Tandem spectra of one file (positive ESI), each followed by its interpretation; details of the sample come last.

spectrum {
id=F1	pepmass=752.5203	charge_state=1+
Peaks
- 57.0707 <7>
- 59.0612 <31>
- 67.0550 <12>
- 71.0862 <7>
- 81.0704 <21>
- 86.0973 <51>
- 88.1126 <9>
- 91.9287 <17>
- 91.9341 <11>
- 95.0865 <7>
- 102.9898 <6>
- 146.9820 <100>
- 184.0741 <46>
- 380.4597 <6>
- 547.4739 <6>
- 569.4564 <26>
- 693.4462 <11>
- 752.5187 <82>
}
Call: Ion C40H76NNaO8P+, likely [M+Na]+ of C40H76NO8P; structure open. Class: Glycerophospholipids. It comes off at 10.9 min.
Peak formulas, by exact mass: m/z 752.5187 C40H76NNaO8P+ precursor; m/z 693.4462 C37H67NaO8P+ (loss of C3H9N); m/z 146.9820 C2H5NaO4P+; m/z 95.0865 C7H11+; m/z 88.1126 C5H14N+; m/z 86.0973 C5H12N+; m/z 81.0704 C6H9+; m/z 71.0862 C5H11+; m/z 67.0550 C5H7+; m/z 57.0707 C4H9+

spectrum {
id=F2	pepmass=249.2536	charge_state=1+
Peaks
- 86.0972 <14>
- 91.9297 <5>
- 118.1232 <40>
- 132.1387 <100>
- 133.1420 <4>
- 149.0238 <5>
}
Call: Low-mass fragments fit 132.1387 C7H18NO+, 118.1232 C6H16NO+. No confident formula. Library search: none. It comes off at 10.9 min.

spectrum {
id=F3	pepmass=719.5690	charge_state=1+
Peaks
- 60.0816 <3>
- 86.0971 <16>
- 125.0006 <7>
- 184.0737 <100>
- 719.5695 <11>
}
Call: Ion C39H80N2O7P+, likely [M+H]+ of C39H79N2O7P; structure open. It comes off at 11.3 min.
Peak formulas, by exact mass: m/z 719.5695 C39H80N2O7P+ precursor; m/z 125.0006 C2H6O4P+; m/z 86.0971 C5H12N+

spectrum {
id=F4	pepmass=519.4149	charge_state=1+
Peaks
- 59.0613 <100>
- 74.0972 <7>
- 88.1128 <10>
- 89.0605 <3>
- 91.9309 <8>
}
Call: Low-mass fragments fit 88.1128 C5H14N+, 74.0972 C4H12N+, 59.0613 C2H7N2+. Candidate ion formulas, none certain: C31H55N2O4+ (86% of fragment height). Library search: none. It comes off at 10.7 min.

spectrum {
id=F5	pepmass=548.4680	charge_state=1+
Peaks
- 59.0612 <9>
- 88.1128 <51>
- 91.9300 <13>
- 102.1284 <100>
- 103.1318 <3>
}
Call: Low-mass fragments fit 102.1284 C6H16N+, 88.1128 C5H14N+, 59.0612 C2H7N2+. No confident formula. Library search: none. It comes off at 11.0 min.

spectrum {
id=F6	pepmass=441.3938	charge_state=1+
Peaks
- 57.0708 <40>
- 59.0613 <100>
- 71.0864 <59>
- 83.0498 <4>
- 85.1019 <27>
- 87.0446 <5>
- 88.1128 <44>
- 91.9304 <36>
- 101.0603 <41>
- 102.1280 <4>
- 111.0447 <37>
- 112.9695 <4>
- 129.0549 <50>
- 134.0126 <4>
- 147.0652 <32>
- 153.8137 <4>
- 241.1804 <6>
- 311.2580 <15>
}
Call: Ion C27H53O4+, likely [M+H]+ of C27H52O4; structure open. Class: Fatty Acyls. It comes off at 11.4 min.
Candidates for C27H52O4 [M+H]+, with the chance of each: CCCCCCCCCCCCCOC(=O)CCCCC(=O)OCCCCCCCC (in silico): 0.14; none of these: 0.86
Peak formulas, by exact mass: m/z 311.2580 C19H35O3+; m/z 241.1804 C14H25O3+; m/z 147.0652 C6H11O4+; m/z 129.0549 C6H9O3+; m/z 111.0447 C6H7O2+; m/z 101.0603 C5H9O2+; m/z 87.0446 C4H7O2+; m/z 85.1019 C6H13+; m/z 71.0864 C5H11+; m/z 57.0708 C4H9+

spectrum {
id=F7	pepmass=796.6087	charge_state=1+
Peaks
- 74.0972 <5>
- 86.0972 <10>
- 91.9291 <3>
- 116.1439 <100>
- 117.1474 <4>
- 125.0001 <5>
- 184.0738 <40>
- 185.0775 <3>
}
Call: Low-mass fragments fit 116.1439 C7H18N+, 86.0972 C5H12N+. No confident formula. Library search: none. It comes off at 11.2 min.

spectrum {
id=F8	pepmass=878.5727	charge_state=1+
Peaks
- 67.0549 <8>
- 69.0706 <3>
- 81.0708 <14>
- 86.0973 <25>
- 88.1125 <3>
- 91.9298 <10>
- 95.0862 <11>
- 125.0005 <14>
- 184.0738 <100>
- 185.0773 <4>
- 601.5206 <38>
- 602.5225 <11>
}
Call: Best ion formula, uncertain: C50H82NNaO8P+. This ion alone may not settle the call. It comes off at 10.7 min.
Peak formulas, by exact mass: m/z 95.0862 C7H11+; m/z 86.0973 C5H12N+; m/z 81.0708 C6H9+; m/z 67.0549 C5H7+

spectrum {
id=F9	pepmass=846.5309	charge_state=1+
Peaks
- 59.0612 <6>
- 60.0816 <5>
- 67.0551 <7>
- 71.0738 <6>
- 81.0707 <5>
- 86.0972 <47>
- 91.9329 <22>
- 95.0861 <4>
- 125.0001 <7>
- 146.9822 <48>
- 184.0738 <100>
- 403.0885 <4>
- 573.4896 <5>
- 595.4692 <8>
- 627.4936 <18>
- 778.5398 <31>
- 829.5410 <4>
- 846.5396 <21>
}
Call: Low-mass fragments fit 86.0972 C5H12N+, 67.0551 C5H7+, 59.0612 C2H7N2+. No confident formula. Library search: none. It comes off at 11.1 min.

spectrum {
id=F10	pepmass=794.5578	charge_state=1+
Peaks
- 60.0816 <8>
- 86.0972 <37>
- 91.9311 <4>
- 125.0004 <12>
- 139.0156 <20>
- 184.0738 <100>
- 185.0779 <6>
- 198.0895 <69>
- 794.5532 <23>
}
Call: Best ion formula, uncertain: C45H79NO8P+. It comes off at 11.3 min.

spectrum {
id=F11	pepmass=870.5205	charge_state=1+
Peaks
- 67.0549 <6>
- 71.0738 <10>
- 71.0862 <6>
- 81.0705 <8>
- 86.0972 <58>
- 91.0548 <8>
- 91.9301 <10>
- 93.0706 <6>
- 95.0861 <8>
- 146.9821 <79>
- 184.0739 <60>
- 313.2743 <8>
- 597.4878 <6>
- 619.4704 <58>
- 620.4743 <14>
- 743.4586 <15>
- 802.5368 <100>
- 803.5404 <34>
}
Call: Low-mass fragments fit 95.0861 C7H11+, 93.0706 C7H9+, 91.0548 C7H7+, 86.0972 C5H12N+, 81.0705 C6H9+, 71.0862 C5H11+, 67.0549 C5H7+. No confident formula. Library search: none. It comes off at 11.3 min.

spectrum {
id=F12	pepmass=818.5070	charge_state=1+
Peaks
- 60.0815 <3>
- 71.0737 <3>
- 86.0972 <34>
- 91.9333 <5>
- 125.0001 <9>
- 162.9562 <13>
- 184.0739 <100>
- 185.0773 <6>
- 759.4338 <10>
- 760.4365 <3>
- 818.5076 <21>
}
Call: A weak lead: PC 36:5, C44H78NO8P, [M+K]+. This ion alone may not settle the call. It comes off at 11.3 min.
Peak formulas, by exact mass: m/z 818.5076 C44H78KNO8P+ precursor; m/z 162.9562 C2H5KO4P+; m/z 86.0972 C5H12N+

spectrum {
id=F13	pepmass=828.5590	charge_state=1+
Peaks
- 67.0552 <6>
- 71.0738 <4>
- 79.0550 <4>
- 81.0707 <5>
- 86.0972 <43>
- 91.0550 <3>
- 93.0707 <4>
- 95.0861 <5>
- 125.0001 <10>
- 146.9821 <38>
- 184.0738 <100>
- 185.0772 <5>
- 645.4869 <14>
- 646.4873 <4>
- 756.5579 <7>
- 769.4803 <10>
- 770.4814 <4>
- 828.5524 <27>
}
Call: Likely the lipid PC 40:9 (C48H78NO8P, [M+H]+). It comes off at 11.3 min.
Peak formulas, by exact mass: m/z 828.5524 C48H79NO8P+ precursor; m/z 769.4803 C45H70O8P+ (loss of C3H9N); m/z 125.0001 C2H6O4P+; m/z 95.0861 C7H11+; m/z 93.0707 C7H9+; m/z 86.0972 C5H12N+; m/z 81.0707 C6H9+; m/z 67.0552 C5H7+

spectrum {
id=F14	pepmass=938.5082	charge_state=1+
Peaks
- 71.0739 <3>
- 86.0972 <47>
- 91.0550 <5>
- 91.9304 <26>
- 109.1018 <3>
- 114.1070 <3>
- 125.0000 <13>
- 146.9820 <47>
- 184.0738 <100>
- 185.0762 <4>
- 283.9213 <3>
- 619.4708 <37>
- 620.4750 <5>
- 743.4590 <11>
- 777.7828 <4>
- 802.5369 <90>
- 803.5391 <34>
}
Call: Low-mass fragments fit 91.0550 C7H7+, 86.0972 C5H12N+. No confident formula. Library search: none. It comes off at 11.3 min.

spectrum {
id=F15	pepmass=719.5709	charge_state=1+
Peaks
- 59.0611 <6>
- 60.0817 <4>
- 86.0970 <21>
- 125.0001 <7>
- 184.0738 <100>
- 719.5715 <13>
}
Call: Ion C39H80N2O7P+, likely [M+H]+ of C39H79N2O7P; structure open. It comes off at 11.0 min.
Peak formulas, by exact mass: m/z 719.5715 C39H80N2O7P+ precursor; m/z 86.0970 C5H12N+; m/z 60.0817 C3H10N+; m/z 59.0611 C2H7N2+

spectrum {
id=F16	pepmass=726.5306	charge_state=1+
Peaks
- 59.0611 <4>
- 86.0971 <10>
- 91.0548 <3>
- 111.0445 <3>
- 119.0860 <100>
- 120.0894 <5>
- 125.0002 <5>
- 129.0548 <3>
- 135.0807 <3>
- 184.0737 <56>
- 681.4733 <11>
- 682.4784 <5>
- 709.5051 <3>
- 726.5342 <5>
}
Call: Losses from the precursor: C2H7N to 681.4733. Low-mass fragments fit 119.0860 C9H11+, 86.0971 C5H12N+. No confident formula. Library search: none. It comes off at 11.1 min.

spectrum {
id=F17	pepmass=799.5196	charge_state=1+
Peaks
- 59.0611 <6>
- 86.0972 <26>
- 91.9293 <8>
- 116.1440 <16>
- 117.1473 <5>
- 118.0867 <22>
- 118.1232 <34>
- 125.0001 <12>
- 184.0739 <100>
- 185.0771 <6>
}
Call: Low-mass fragments fit 118.1232 C6H16NO+, 118.0867 C5H12NO2+, 116.1440 C7H18N+, 86.0972 C5H12N+, 59.0611 C2H7N2+. No confident formula. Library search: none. It comes off at 11.2 min.

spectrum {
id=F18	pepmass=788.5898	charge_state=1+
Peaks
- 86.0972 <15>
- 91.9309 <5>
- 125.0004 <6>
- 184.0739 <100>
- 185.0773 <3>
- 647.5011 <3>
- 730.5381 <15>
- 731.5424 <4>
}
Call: Best ion formula, uncertain: C42H83N3O8P+. It comes off at 10.9 min.
Peak formulas, by exact mass: m/z 730.5381 C40H77NO8P+ (loss of C2H6N2); m/z 125.0004 C2H6O4P+; m/z 86.0972 C5H12N+

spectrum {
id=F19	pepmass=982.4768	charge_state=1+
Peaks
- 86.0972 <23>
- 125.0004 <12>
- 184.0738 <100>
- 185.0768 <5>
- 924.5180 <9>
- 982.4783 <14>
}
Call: Best ion formula, uncertain: C49H79KNNaO13P+. This ion alone may not settle the call. It comes off at 11.4 min.
Peak formulas, by exact mass: m/z 982.4783 C49H79KNNaO13P+ precursor; m/z 86.0972 C5H12N+

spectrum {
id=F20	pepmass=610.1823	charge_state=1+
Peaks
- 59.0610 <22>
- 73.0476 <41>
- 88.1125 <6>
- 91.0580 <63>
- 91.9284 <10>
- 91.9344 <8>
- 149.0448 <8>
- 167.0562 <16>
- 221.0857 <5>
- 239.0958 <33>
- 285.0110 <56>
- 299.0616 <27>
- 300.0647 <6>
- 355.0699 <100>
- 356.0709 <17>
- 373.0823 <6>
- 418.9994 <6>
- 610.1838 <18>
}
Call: Reads as siloxane background ion. It comes off at 11.3 min.

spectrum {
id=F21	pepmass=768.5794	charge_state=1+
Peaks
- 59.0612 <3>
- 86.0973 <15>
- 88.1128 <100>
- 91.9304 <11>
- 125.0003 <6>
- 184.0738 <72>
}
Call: Low-mass fragments fit 88.1128 C5H14N+, 86.0973 C5H12N+. No confident formula. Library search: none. It comes off at 11.4 min.

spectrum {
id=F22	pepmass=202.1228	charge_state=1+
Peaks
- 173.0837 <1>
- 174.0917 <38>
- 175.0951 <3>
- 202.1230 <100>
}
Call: [M+H]+ of C13H15NO; best candidate, uncertain: 6-ethoxy-2,4-dimethylquinoline, CCOc1ccc2nc(C)cc(C)c2c1. It comes off at 10.9 min.
Candidates for C13H15NO [M+H]+, with the chance of each: 6-ethoxy-2,4-dimethylquinoline, CCOc1ccc2nc(C)cc(C)c2c1: 0.67; none of these: 0.33
Peak formulas, by exact mass: m/z 202.1230 C13H16NO+ precursor; m/z 174.0917 C11H12NO+ (loss of C2H4)

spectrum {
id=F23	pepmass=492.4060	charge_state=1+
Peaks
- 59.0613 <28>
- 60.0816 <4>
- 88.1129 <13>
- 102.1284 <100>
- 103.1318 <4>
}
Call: Best ion formula, uncertain: C30H54NO4+. It comes off at 11.0 min.
Peak formulas, by exact mass: m/z 102.1284 C6H16N+; m/z 88.1129 C5H14N+; m/z 60.0816 C3H10N+

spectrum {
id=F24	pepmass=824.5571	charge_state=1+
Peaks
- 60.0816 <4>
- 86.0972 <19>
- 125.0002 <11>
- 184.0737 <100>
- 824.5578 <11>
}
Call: Likely the lipid PC 36:2 (C44H84NO8P, [M+K]+). This ion alone may not settle the call. It comes off at 11.0 min.
Peak formulas, by exact mass: m/z 824.5578 C44H84KNO8P+ precursor; m/z 86.0972 C5H12N+

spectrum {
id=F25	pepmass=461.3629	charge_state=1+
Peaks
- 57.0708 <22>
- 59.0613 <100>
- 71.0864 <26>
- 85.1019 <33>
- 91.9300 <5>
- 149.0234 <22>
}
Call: The ion is C29H49O4+. This scan alone may not settle the call. It comes off at 10.8 min.
Peak formulas, by exact mass: m/z 149.0234 C8H5O3+; m/z 85.1019 C6H13+; m/z 71.0864 C5H11+; m/z 57.0708 C4H9+

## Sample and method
Source: Homo sapiens
MS platform: Q-Exactive
Preparation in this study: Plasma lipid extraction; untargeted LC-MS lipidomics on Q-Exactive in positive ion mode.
Clinical group: normal control
Method: positive mode LC-MS, Q-Exactive
Material: plasma
Dataset: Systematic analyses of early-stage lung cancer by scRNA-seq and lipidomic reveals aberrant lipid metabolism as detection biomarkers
